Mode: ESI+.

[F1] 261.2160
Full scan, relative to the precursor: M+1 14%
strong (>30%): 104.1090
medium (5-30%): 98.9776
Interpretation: Ranked ion formulas (unconfirmed): C13H29N2O3+ (score 0.42, explains 60%). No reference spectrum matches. tR 4.2 min.

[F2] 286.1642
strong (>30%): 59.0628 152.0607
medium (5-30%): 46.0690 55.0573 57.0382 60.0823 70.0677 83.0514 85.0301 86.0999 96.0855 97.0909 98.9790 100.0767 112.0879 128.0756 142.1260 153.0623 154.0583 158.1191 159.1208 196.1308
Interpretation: Tentative composition C14H24NO5+. The call may need more than this one scan. tR 4.1 min.

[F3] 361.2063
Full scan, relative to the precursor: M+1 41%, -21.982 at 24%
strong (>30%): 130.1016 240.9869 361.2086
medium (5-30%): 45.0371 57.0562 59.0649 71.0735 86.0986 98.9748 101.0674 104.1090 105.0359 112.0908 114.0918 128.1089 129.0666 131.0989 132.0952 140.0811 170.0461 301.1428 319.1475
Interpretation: Low-mass fragments fit 104.1090 C5H14NO+, 86.0986 C5H12N+. Commonly read as 104.1090 (choline), 86.0986 (leucine or isoleucine immonium), though other structures fit. No formula scored well. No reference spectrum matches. tR 4.1 min.

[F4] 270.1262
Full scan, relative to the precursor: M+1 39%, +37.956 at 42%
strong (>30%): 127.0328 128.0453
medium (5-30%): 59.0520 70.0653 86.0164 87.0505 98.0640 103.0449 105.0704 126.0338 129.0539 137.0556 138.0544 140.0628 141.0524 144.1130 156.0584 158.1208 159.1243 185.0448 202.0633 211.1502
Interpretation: Low-mass fragments fit 144.1130 C6H14N3O+, 70.0653 C4H8N+. No formula scored well. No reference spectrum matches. tR 4.1 min.

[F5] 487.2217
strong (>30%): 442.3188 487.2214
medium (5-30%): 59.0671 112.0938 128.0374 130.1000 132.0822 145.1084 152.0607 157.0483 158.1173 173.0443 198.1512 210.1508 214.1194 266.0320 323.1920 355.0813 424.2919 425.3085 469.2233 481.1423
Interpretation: Low-mass fragments fit 145.1084 C5H13N4O+, 132.0822 C9H10N+. No formula scored well. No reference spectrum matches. tR 4.1 min.

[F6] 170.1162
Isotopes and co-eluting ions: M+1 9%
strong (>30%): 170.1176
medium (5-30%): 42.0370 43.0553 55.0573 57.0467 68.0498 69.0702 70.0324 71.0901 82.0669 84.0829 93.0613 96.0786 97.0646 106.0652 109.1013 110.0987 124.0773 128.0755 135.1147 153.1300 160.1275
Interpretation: Tentative composition C9H16NO2+. tR 4.1 min.

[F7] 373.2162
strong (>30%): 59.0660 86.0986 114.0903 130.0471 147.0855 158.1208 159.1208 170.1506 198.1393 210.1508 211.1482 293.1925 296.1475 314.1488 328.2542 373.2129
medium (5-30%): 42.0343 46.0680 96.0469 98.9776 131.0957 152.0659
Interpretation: Neutral losses: C3H9N to 314.1488. Low-mass fragments fit 86.0986 C5H12N+, 42.0343 C2H4N+. Commonly read as 86.0986 (leucine or isoleucine immonium), though other structures fit. No formula scored well. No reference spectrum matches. tR 4.1 min.

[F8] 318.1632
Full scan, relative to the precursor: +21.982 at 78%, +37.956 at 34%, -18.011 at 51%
strong (>30%): 128.1090 [C7H14NO+] 192.1249 [C8H18NO4+]
medium (5-30%): 46.0737 55.0177 [C3H3O+] 59.0585 60.0464 [C2H6NO+] 72.0852 74.0746 83.0924 84.0469 86.1012 90.0588 98.9790 102.0531 104.1090 [C5H14NO+] 138.0924 [C8H12NO+] 153.0675 [C7H9N2O2+] 176.0669 [C5H10N3O4+] 183.1154 [C9H15N2O2+] 201.1275 255.1731 285.1089
Interpretation: Tentative composition C13H24N3O6+. The call may need more than this one scan. Confidence 0.68. tR 4.1 min.

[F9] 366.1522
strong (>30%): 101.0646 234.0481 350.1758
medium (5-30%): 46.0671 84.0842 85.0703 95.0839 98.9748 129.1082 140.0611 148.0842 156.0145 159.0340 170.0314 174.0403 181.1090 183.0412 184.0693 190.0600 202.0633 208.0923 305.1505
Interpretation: Low-mass fragments fit 46.0671 C2H8N+. No formula scored well. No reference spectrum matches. tR 4.2 min.

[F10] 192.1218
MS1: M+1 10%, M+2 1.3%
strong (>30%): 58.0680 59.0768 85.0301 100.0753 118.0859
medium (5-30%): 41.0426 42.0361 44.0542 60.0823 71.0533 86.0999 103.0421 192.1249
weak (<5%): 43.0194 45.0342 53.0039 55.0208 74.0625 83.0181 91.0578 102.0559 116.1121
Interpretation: Low-mass fragments fit 118.0859 C5H12NO2+. No formula scored well. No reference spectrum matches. tR 4.2 min.

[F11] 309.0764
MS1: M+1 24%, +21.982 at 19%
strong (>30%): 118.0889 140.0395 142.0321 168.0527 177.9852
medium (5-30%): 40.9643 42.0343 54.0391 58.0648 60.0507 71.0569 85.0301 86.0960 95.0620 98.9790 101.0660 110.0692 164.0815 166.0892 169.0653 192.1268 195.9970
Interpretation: Low-mass fragments fit 95.0620 C5H7N2+, 86.0960 C5H12N+, 85.0301 C4H5O2+, 58.0648 C3H8N+, 42.0343 C2H4N+. Commonly read as 86.0960 (leucine or isoleucine immonium), though other structures fit. No formula scored well. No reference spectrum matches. tR 4.2 min.

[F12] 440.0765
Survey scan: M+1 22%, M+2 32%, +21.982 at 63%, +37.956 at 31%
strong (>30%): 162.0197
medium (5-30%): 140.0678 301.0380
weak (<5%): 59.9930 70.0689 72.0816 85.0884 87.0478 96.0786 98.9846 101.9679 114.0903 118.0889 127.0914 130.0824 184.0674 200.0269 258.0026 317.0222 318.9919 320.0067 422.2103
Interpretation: Ranked ion formulas (unconfirmed): C14H22N3O9S2+ (score 0.18, explains 75%). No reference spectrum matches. tR 4.2 min.

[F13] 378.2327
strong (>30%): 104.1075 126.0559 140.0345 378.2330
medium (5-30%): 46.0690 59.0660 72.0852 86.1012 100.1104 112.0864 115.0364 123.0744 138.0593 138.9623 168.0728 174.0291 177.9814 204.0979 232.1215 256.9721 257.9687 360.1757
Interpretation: Low-mass fragments fit 104.1075 C5H14NO+. Commonly read as 104.1075 (choline), though other structures fit. No formula scored well. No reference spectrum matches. tR 4.2 min.

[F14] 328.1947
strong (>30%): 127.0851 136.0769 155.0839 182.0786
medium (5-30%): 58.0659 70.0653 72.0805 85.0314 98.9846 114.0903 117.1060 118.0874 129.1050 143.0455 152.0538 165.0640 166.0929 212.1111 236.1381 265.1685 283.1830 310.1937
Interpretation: Low-mass fragments fit 118.0874 C5H12NO2+, 72.0805 C4H10N+, 70.0653 C4H8N+, 58.0659 C3H8N+. Commonly read as 70.0653 (proline immonium), though other structures fit. No formula scored well. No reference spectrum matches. tR 4.2 min.

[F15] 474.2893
strong (>30%): 104.1076 [C5H14NO+] 474.2839
medium (5-30%): 60.0845 86.0999 130.1017 137.0556 161.1320 286.1729 [C8H24N5O6+] 317.2600 429.3115
weak (<5%): 84.0881 85.0288 112.0879 129.1082 144.0709 147.0685 157.1311 183.1097 192.1269 225.1522 228.1819 233.1504
Interpretation: Tentative composition C21H40N5O7+. The call may need more than this one scan. Confidence 0.62. tR 4.1 min.

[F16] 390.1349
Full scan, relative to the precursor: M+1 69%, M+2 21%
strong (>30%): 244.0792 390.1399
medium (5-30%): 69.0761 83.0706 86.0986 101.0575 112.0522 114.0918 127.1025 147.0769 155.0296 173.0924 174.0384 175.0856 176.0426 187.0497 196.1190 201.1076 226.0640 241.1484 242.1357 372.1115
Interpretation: Neutral losses: C6H10O4 to 244.0792. Low-mass fragments fit 86.0986 C5H12N+. Commonly read as 86.0986 (leucine or isoleucine immonium), though other structures fit. No formula scored well. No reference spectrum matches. tR 4.1 min.

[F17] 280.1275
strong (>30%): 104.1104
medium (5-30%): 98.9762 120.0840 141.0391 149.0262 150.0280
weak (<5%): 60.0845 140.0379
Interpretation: Tentative composition C13H18N3O4+. The call may need more than this one scan. Some main peaks are unassigned, so the spectrum may be mixed. tR 4.2 min.

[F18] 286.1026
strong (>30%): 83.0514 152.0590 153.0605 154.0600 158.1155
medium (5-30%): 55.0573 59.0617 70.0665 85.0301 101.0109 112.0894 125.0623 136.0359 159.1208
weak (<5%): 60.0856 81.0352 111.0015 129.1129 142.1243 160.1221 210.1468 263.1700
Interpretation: Low-mass fragments fit 85.0301 C4H5O2+, 83.0514 C5H7O+, 70.0665 C4H8N+, 59.0617 C2H7N2+. No formula scored well. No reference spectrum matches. The spectrum may be mixed. tR 4.1 min.

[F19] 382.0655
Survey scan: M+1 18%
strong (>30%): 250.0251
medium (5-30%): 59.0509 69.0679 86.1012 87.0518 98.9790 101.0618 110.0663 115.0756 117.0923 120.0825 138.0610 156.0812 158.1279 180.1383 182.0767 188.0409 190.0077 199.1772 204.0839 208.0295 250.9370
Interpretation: Neutral losses: C5H8O4 to 250.0251. Low-mass fragments fit 120.0825 C8H10N+, 101.0618 C5H9O2+, 59.0509 C3H7O+. No formula scored well. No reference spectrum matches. tR 4.1 min.

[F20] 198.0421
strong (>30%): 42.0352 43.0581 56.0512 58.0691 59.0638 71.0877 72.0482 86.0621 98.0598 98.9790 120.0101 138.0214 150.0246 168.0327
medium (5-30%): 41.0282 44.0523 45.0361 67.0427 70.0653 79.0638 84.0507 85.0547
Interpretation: Neutral losses: CH2O to 168.0327. Low-mass fragments fit 70.0653 C4H8N+, 56.0512 C3H6N+, 42.0352 C2H4N+. Commonly read as 70.0653 (proline immonium), though other structures fit. Ranked ion formulas (unconfirmed): C7H9N3O2P+ (score 0.09, explains 49%). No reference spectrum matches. The spectrum may be mixed. tR 4.2 min.

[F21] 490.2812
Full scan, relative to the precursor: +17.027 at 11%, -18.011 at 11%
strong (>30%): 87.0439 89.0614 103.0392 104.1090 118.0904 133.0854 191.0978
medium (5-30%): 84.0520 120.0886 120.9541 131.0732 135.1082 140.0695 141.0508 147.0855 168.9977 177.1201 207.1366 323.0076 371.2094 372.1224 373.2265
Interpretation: Low-mass fragments fit 104.1090 C5H14NO+, 103.0392 C4H7O3+, 89.0614 C4H9O2+, 87.0439 C4H7O2+. Commonly read as 104.1090 (choline), 89.0614 (polyethylene glycol unit), though other structures fit. No formula scored well. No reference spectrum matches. tR 4.2 min.

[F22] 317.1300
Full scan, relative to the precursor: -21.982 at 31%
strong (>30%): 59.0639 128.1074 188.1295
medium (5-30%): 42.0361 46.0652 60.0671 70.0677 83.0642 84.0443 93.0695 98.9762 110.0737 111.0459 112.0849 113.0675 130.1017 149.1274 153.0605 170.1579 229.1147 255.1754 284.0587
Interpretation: Low-mass fragments fit 46.0652 C2H8N+. No formula scored well. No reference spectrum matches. tR 4.1 min.

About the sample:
Organism or sample type: Haliotis discus hannai
MS platform: ABI Sciex 5600 TripleTOF
Sample: acclimation: 30 °C for 62 days; material: hepatopancreas; method: positive ion mode, HILIC; treatment: 31 °C acute heat for 3 hours; heat exposure: group H exposure to 31°C for 3hours; chromatography: HILIC; Acquity UPLC BEH Amide (100 x 2.1mm, 1.7µm)
Title: Metabolomics Adaptation of Juvenile Pacific Abalone Haliotis discus hannai to Heat Stress
